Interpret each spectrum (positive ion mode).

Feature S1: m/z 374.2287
84.0356 90
86.0889 654
87.0929 96
120.0727 195
148.0592 169 C5H10NO4+
199.1789 999 C11H23N2O+
200.1804 131
227.1711 533
228.1763 98
261.1436 656 C11H21N2O5+
Call: Likely formula C17H31N3O6 ([M+H]+, ion C17H32N3O6+). Confidence 0.87. Observed at 1.8 min.
Chance of each structure for C17H31N3O6 [M+H]+: Leu-Leu-Glu, CC(C)CC(N)C(=O)NC(CC(C)C)C(=O)NC(CCC(=O)O)C(=O)O: 0.11 | Ile-Leu-Glu, CCC(C)C(N)C(=O)NC(CC(C)C)C(=O)NC(CCC(=O)O)C(=O)O: 0.08 | Leu-Ile-Glu, CCC(C)C(NC(=O)C(N)CC(C)C)C(=O)NC(CCC(=O)O)C(=O)O: 0.04 | Ile-Ile-Glu, CCC(C)C(N)C(=O)NC(C(=O)NC(CCC(=O)O)C(=O)O)C(C)CC: 0.04 | something else: 0.73

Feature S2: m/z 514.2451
167.0856 45
168.0829 30
175.1159 97 C9H19OS+
181.0869 37
229.1632 33
231.0843 28
255.1462 128
281.1107 39
303.1416 37
514.2431 999 C21H36N7O6S+ precursor
Call: Likely formula C21H35N7O6S ([M+H]+, ion C21H36N7O6S+). A better scan would help confirm this. Confidence 0.76. Observed at 1.8 min.

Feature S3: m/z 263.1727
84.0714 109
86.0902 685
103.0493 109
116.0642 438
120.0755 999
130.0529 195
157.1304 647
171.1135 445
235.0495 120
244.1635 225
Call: Low-mass fragments fit 103.0493 C3H7N2O2+. Observed at 1.7 min.

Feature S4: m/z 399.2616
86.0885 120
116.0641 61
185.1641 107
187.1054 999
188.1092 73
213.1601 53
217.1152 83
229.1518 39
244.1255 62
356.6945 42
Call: Ion formula probably C19H35N4O5+. A better scan would help confirm this. Observed at 1.6 min.

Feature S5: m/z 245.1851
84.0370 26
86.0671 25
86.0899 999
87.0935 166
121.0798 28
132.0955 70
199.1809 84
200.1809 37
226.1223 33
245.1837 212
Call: The ion is C12H25N2O3+. A better scan would help confirm this. Much of the strong signal is not assigned to this ion. Observed at 1.4 min.

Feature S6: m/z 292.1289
120.0762 114 C3H10N3O2+
131.0669 102
144.0738 135
146.0573 280
159.0881 128
170.0554 116 C6H8N3O3+
188.0699 999 C11H10NO2+
205.0958 574 C11H13N2O2+
206.0968 135
292.1277 306 C14H18N3O4+ precursor
Call: Likely formula C14H17N3O4 ([M+H]+, ion C14H18N3O4+). Likely class: Carboxylic acids and derivatives. Confidence 0.85. Observed at 1.3 min.
Chance of each structure: NC(CO)C(=O)NC(Cc1c[nH]c2ccccc12)C(=O)O as [M+H]+: 0.38 | 2-(ethenoxycarbonylamino)-3-(1H-indol-3-yl)propanoic acid, C=COC(=O)NC(Cc1c[nH]c2ccccc12)C(=O)O as [M+NH4]+: 0.06 | something else: 0.56

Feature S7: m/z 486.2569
84.0378 83
102.0488 60
129.0611 106
147.0739 101
229.1536 999 C11H21N2O3+
230.1555 77
240.0952 78
258.1090 163
341.1805 89 C15H25N4O5+
484.2895 72
Call: Likely formula C21H35N5O8 ([M+H]+, ion C21H36N5O8+). Confidence 0.75. Observed at 1.3 min.
Chance of each structure for C21H35N5O8 [M+H]+: CCC(C)C(NC(=O)C1CCCN1C(=O)C(CCC(N)=O)NC(=O)C(N)CCC(=O)O)C(=O)O (in silico): 0.06 | CC(C)CC(NC(=O)C1CCCN1C(=O)C(CCC(N)=O)NC(=O)C(N)CCC(=O)O)C(=O)O (in silico): 0.05 | something else: 0.89

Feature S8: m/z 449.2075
104.0464 741
116.0662 957
130.0820 547
157.0939 265
175.1060 417 C7H15N2O3+
185.0912 852 C8H13N2O3+
203.0998 585
247.1114 999 C10H19N2O3S+
316.1343 933
334.1397 309
Call: [M+H]+ of C18H32N4O7S; a weak lead is CSCCC(NC(=O)C(NC(=O)C(N)C(C)O)C(C)O)C(=O)N1CCCC1C(=O)O or something close to it. Likely class: Carboxylic acids and derivatives. Confidence 0.57. Observed at 1.6 min.
Chance of each structure for C18H32N4O7S [M+H]+: CSCCC(NC(=O)C(NC(=O)C(N)C(C)O)C(C)O)C(=O)N1CCCC1C(=O)O: 0.57 | something else: 0.43

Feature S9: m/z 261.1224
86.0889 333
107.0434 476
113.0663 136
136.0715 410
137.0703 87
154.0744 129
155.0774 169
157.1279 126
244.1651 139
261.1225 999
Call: Ion formula probably C14H17N2O3+. Much of the strong signal is not assigned to this ion. Observed at 1.4 min.

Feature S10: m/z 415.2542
86.0893 587
169.1317 281 C9H17N2O+
183.1456 328
197.1243 461 C5H17N4O4+
219.1117 796 C12H15N2O2+
229.1532 503 C11H21N2O3+
256.1482 166 C8H22N3O6+
316.1873 999
317.1913 246
415.2560 987 C19H35N4O6+ precursor
Call: Ion formula probably C19H35N4O6+. Confidence 0.53. Observed at 1.6 min.
Chance of each structure for C19H34N4O6 [M+H]+: CCC(C)C(NC(=O)C1CCCN1C(=O)C(NC(=O)C(N)CO)C(C)C)C(=O)O: 0.06 | CCC(C)C(NC(=O)C1CCCN1C(=O)C(N)C(C)C)C(=O)NC(CO)C(=O)O (in silico): 0.05 | something else: 0.89

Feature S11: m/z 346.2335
84.0744 184
86.0901 999
87.0928 167
120.0603 124
199.1794 771 C11H23N2O+
200.1810 184
201.1224 355 C9H17N2O3+
227.1738 369 C12H23N2O2+
229.1171 525 C10H17N2O4+
233.1471 188 C10H21N2O4+
Call: Ion formula probably C16H32N3O5+. Confidence 0.59. Observed at 1.3 min.
Chance of each structure for C16H31N3O5 [M+H]+: Ile-Leu-Thr, CCC(C)C(N)C(=O)NC(CC(C)C)C(=O)NC(C(=O)O)C(C)O: 0.14 | Ile-Ile-Thr, CCC(C)C(N)C(=O)NC(C(=O)NC(C(=O)O)C(C)O)C(C)CC: 0.09 | Leu-Ile-Thr, CCC(C)C(NC(=O)C(N)CC(C)C)C(=O)NC(C(=O)O)C(C)O: 0.07 | Leu-Leu-Thr, CC(C)CC(N)C(=O)NC(CC(C)C)C(=O)NC(C(=O)O)C(C)O: 0.04 | something else: 0.66

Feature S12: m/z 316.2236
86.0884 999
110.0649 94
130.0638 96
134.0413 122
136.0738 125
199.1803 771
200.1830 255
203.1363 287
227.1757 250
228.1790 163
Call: Ion formula probably C15H30N3O4+. A better scan would help confirm this. Much of the strong signal is not assigned to this ion. Observed at 1.3 min.

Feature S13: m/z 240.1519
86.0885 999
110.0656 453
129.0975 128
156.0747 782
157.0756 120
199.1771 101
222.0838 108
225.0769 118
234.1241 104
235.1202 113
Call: Unassigned. Observed at 1.6 min.

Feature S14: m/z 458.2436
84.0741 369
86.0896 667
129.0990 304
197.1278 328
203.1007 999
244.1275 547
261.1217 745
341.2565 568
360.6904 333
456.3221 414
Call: Ion formula probably C24H33N4O5+. The selected precursor is its M+1 isotope peak. Confidence 0.58. Observed at 1.5 min.

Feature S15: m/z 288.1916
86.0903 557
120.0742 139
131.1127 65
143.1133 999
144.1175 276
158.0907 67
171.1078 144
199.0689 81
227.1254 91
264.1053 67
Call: The ion is C13H26N3O4+. A better scan would help confirm this. Much of the strong signal is not assigned to this ion. Observed at 1.6 min.

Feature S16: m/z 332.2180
86.0897 192
142.1173 79
143.1142 57
187.1425 999 C9H19N2O2+
188.1460 159
196.0856 48
215.1371 409 C10H19N2O3+
216.1398 47
251.1442 58
314.6738 47
Call: Likely formula C15H29N3O5 ([M+H]+, ion C15H30N3O5+). Confidence 0.80. Observed at 1.6 min.

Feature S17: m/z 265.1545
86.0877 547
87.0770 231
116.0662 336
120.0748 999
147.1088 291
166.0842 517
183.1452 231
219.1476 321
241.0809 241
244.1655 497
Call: The ion is C14H21N2O3+. A better scan would help confirm this. Much of the strong signal is not assigned to this ion. Observed at 1.7 min.

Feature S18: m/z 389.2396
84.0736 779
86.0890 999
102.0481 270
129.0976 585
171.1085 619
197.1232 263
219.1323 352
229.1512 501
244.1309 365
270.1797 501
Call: Ion formula probably C17H33N4O6+. Observed at 1.5 min.

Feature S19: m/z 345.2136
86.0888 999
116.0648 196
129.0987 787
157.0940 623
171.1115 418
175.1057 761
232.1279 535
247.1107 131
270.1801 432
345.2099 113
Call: Ion formula probably C15H29N4O5+. Observed at 1.3 min.

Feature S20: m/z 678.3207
189.0776 139 C9H9N4O+
190.0586 423
217.0704 175
235.0807 952
244.1278 269 C10H18N3O4+
304.1026 676
305.1084 159
322.1127 437
435.1977 260
678.3187 999 C29H44N9O10+ precursor
Call: Ion formula probably C29H44N9O10+. Confidence 0.84. Observed at 1.4 min.

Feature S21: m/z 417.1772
125.0643 256
159.0886 719
197.1253 358 C5H17N4O4+
256.1420 778 C15H18N3O+
284.1376 740 C16H18N3O2+
303.0937 503
316.1860 826 C17H24N4O2+•
320.1245 507
415.2538 671
417.1780 999 C20H25N4O6+ precursor
Call: Likely O=C(O)CC(NC(=O)C(Cc1c[nH]c2ccccc12)NC(=O)C1CCCN1)C(=O)O or a close isomer (C20H24N4O6, [M+H]+). Confidence 0.76. Observed at 1.5 min.
Chance of each structure for C20H24N4O6 [M+H]+: O=C(O)CC(NC(=O)C(Cc1c[nH]c2ccccc12)NC(=O)C1CCCN1)C(=O)O: 0.76 | something else: 0.24

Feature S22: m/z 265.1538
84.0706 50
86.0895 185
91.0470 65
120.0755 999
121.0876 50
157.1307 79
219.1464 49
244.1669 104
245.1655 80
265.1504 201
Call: Likely formula C14H20N2O3 ([M+H]+, ion C14H21N2O3+). Much of the strong signal is not assigned to this ion. Observed at 1.3 min.

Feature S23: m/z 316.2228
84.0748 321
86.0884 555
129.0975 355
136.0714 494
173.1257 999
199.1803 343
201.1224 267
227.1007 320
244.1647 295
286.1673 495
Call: The ion is C15H30N3O4+. A better scan would help confirm this. Much of the strong signal is not assigned to this ion. Observed at 1.7 min.

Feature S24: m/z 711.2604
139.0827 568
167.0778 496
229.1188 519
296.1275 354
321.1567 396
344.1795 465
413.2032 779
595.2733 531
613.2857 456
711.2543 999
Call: Neutral losses: H3PO4 to 613.2857. Observed at 1.4 min.

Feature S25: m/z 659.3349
86.0894 62
171.1092 77
243.1100 97
276.1184 88
355.1230 70
384.2267 65 C22H30N3O3+
390.1628 175
512.2826 84
642.3121 93 C27H44N7O11+
659.3365 999 C27H47N8O11+ precursor
Call: Likely formula C27H46N8O11 ([M+H]+, ion C27H47N8O11+). Likely class: Polypeptides. Confidence 0.90. Observed at 1.6 min.

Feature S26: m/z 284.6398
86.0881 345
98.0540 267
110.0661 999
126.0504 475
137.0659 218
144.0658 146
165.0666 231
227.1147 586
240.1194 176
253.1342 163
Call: No annotation. Observed at 1.6 min.

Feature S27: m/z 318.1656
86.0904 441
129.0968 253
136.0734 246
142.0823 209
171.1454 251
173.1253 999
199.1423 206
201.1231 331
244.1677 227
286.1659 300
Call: Ion formula probably C13H24N3O6+. A better scan would help confirm this. Much of the strong signal is not assigned to this ion. Observed at 1.7 min.

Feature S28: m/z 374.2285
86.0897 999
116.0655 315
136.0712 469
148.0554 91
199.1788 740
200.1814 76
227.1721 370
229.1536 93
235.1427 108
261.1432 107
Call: Likely formula C17H31N3O6 ([M+H]+, ion C17H32N3O6+). Observed at 1.4 min.

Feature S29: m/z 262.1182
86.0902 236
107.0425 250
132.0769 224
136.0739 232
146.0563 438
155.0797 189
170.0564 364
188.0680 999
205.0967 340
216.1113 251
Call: Ion formula probably C13H16N3O3+. May be an in-source fragment. Observed at 1.4 min.

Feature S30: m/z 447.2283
86.0900 176
130.0471 115
147.0757 113 C5H11N2O3+
157.1341 103 C8H17N2O+
166.0510 133
173.1265 215
199.1054 99
245.1122 972 C10H17N2O5+
263.1046 999 C10H19N2O4S+
264.1092 103
Call: Ion formula probably C19H35N4O6S+. A better scan would help confirm this. Confidence 0.77. Observed at 1.4 min.

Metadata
Species named by the depositors: Homo sapiens
Instrument: maXis
Study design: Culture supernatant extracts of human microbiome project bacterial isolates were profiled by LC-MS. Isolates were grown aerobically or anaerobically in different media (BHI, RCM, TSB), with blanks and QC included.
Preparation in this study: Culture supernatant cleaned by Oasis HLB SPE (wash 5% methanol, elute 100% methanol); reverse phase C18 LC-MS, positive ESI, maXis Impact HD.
This injection: extract: SPE, 100% methanol elution; method: C18 reverse phase, positive ESI, maXis Impact HD; material: culture supernatant; medium: tryptic soy broth; setting: aerobic; strain: Enterococcus faecalis TX0104
Title: HMP cultures full set
